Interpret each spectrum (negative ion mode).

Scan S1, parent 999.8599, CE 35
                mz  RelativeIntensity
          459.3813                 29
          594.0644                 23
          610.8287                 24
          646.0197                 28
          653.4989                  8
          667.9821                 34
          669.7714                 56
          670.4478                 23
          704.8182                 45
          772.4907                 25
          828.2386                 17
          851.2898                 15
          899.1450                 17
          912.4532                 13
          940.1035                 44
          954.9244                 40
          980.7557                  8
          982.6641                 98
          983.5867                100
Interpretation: Ion formula probably C63H115O8-. Some main peaks are unassigned, so the spectrum may be mixed. Retention 99.5 min.

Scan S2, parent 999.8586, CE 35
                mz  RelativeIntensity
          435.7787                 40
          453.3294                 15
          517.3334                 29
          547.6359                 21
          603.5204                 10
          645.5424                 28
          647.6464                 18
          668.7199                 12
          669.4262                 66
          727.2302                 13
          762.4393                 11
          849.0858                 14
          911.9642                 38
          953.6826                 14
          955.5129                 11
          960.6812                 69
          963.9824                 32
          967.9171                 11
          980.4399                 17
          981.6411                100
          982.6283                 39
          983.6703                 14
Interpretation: Ion formula probably C63H115O8-. Some main peaks are unassigned, so the spectrum may be mixed. Retention 99.4 min.

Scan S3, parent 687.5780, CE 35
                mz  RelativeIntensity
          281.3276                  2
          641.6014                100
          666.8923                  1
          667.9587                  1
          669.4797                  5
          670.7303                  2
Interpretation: Likely inorganic or metal-containing ion. Retention 99.8 min.

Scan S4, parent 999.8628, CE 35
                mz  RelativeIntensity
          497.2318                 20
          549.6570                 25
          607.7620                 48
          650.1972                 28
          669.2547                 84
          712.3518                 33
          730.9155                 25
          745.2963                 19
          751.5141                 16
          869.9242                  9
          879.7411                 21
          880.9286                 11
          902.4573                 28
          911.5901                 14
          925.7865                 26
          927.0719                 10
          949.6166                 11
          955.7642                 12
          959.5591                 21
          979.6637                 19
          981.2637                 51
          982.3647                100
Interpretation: Ion formula probably C63H115O8-. This scan alone may not settle the call. Some main peaks are unassigned, so the spectrum may be mixed. Retention 99.7 min.

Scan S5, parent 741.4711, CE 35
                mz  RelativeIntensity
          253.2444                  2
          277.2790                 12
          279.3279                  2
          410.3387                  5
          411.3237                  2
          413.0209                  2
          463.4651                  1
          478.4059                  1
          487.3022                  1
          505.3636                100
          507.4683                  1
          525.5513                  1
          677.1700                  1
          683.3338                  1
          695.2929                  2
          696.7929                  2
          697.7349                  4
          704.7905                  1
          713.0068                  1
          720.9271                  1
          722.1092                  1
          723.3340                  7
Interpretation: Tentative formulas, best first: C42H65N2O9-, score 0.10. Retention 99.3 min.

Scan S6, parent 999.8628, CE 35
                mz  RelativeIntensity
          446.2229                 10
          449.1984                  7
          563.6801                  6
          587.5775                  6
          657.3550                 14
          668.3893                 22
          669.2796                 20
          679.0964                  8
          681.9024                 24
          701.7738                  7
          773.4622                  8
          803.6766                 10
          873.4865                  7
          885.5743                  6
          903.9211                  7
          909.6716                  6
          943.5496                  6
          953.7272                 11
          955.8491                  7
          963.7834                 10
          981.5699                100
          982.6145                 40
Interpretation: Ion formula probably C63H115O8-. This scan alone may not settle the call. Some main peaks are unassigned, so the spectrum may be mixed. Retention 99.8 min.

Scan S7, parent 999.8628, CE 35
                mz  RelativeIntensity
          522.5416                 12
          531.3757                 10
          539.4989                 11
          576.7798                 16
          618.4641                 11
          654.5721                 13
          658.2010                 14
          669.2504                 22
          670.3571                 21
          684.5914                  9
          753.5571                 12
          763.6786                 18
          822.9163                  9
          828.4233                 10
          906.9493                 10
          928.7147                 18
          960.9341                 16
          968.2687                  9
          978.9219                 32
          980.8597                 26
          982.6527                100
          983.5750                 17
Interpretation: Ion formula probably C63H115O8-. This scan alone may not settle the call. Some main peaks are unassigned, so the spectrum may be mixed. Retention 99.8 min.

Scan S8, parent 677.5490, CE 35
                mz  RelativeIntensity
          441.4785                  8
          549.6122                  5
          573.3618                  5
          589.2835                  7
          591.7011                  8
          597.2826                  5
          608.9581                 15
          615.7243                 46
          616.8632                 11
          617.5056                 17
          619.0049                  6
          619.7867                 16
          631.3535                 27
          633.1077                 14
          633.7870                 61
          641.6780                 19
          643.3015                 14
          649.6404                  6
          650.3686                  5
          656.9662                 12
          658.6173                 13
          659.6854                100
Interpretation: Likely inorganic or metal-containing ion. Retention 99.5 min.

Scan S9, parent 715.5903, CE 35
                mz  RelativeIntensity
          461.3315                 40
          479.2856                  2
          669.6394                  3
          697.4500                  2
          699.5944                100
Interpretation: Tentative formulas, best first: C44H80N2O3P-, score 0.10. Retention 99.6 min.

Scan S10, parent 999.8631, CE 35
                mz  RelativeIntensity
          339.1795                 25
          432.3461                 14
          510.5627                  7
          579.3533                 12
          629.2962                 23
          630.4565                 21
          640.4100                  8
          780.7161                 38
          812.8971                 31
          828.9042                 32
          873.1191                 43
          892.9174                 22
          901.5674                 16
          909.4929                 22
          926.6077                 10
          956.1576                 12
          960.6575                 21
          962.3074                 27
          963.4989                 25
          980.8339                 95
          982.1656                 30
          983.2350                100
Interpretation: Ion formula probably C63H115O8-. This scan alone may not settle the call. Some main peaks are unassigned, so the spectrum may be mixed. Retention 99.5 min.

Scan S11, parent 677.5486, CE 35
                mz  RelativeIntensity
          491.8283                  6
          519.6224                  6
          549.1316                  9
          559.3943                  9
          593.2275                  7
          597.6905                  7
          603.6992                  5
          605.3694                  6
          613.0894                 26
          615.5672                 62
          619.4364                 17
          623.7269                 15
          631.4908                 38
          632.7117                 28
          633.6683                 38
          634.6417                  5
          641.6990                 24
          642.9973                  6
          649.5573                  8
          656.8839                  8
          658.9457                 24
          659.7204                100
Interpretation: Likely inorganic or metal-containing ion. Retention 99.9 min.

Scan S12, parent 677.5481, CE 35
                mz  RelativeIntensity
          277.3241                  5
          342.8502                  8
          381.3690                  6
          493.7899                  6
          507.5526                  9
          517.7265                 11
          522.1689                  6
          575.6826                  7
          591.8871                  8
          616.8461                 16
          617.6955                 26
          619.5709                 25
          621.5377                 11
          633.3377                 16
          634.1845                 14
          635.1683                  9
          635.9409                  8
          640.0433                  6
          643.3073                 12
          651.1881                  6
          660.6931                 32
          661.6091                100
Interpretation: Likely inorganic or metal-containing ion. Retention 99.6 min.

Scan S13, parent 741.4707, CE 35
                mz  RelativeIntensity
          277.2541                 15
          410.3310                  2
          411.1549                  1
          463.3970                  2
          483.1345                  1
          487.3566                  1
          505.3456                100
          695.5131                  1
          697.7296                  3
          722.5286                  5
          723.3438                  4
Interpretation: No confident match or formula. Retention 99.4 min.

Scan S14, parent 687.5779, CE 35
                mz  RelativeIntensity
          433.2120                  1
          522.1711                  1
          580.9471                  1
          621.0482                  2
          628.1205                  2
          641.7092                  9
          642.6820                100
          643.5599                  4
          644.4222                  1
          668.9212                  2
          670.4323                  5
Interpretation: Likely inorganic or metal-containing ion. Retention 99.7 min.

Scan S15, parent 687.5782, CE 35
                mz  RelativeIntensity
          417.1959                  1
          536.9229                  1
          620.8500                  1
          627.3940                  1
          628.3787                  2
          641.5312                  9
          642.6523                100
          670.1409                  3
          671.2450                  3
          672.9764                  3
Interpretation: Likely inorganic or metal-containing ion. Retention 99.8 min.

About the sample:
Acquired on: LTQ-FT (Thermo Fisher Scientific)
This injection: blank injection
Project: LC-MS analysis of parsley
